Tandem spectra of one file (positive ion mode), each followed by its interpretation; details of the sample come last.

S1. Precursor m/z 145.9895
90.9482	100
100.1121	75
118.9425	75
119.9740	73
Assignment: Likely inorganic or metal-containing ion. tR 20.1 min. Energy setting: 30.

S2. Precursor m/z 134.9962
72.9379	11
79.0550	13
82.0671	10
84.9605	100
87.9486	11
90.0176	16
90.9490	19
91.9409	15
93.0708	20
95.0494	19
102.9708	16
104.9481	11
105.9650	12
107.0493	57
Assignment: Losses from the precursor: CH4O to 102.9708. No confident formula. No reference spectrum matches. tR 20.1 min. Energy setting: 30.

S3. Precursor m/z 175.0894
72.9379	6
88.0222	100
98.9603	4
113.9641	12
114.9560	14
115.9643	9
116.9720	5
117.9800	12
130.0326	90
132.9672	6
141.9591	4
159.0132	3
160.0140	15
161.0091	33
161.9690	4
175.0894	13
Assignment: Tentative composition C7H15N2OS+. The call may need more than this one scan. tR 20.1 min. Energy setting: 30.
Possible structures for C7H14N2OS [M+H]+ (probability): N,N-dimethylmorpholine-4-carbothioamide, CN(C)C(=S)N1CCOCC1, p=42% | other, p=58%
Peak formulas, by exact mass: 88.0222: C3H6NS+ loss of C4H9NO | 130.0326: C5H8NOS+ loss of C2H7N | 175.0894: C7H15N2OS+ (precursor)

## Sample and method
Source: Homo sapiens
Acquired on: Agilent 6545 QTOF
Genotype: control (empty vector)
Strain: MDA-MB-231
Extract: 80% methanol
Material: breast cancer cells
Run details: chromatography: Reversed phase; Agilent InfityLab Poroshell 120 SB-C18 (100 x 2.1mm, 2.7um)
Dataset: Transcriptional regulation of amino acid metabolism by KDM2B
